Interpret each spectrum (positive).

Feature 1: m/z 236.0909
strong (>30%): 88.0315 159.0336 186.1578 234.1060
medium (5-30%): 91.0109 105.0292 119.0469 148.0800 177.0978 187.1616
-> No annotation. tR 2.6 min.

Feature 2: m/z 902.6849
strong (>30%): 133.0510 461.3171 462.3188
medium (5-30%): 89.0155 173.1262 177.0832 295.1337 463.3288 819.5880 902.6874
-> Fragments with one fitting formula: 133.0510 C6H5N4+. tR 4.2 min.

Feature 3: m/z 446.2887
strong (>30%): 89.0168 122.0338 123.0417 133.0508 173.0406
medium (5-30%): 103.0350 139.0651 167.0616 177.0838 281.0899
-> Fragments with one fitting formula: 133.0508 C6H5N4+. tR 2.5 min.

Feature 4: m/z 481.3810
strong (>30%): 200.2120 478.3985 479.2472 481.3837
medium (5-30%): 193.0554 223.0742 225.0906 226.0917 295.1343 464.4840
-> No annotation. tR 5.4 min.

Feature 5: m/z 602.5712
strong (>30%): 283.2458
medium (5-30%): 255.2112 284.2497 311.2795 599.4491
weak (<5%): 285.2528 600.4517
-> Candidate ion formulas, none certain: C40H76NS+ (score 0.14, explains 64%). tR 4.6 min.

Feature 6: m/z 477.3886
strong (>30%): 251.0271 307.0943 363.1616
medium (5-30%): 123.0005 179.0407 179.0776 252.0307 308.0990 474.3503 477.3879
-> No confident match or formula. tR 5.3 min.

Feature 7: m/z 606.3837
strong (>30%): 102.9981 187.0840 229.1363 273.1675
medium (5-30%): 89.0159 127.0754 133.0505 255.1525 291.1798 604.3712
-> Fragments with one fitting formula: 133.0505 C6H5N4+, 127.0754 C7H11O2+. tR 3.1 min.

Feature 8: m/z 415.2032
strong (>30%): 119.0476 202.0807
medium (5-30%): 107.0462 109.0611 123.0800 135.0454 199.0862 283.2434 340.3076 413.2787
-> Fragments with one fitting formula: 123.0800 C8H11O+. tR 3.3 min.

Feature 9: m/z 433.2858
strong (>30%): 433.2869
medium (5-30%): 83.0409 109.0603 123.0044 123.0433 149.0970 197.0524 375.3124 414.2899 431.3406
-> No annotation. tR 4.0 min.

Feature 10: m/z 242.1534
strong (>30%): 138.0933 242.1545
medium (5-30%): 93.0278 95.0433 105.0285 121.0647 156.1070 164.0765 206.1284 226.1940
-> Fragments with one fitting formula: 121.0647 C8H9O+. tR 2.8 min.

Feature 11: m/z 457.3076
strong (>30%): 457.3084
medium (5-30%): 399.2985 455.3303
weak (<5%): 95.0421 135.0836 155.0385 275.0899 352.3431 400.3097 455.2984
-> Unknown. tR 3.8 min.

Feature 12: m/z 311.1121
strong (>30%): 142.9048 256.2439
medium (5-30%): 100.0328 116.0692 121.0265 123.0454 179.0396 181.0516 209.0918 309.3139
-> No annotation. tR 4.2 min.

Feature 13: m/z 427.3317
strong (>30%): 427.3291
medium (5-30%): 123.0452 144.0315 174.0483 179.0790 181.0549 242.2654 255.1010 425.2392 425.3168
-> No confident match or formula. tR 4.1 min.

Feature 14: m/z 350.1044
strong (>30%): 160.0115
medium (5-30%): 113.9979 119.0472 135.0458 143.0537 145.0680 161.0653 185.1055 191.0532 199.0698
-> Unknown. tR 2.5 min.

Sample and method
Source: Pseudo-nitzschia multistriata
MS platform: impact HD
Preparation in this study: Cells dried and extracted with methanol; supernatants extracted by C18 solid phase extraction and eluted with methanol. UPLC Kinetex C18 column, Bruker Maxis Impact Q-TOF, ESI positive mode.
Extract: methanol; C18 solid phase extraction
Material: culture supernatant (exometabolome)
Dataset: Pseudo-nitzschia multistriata
Keywords: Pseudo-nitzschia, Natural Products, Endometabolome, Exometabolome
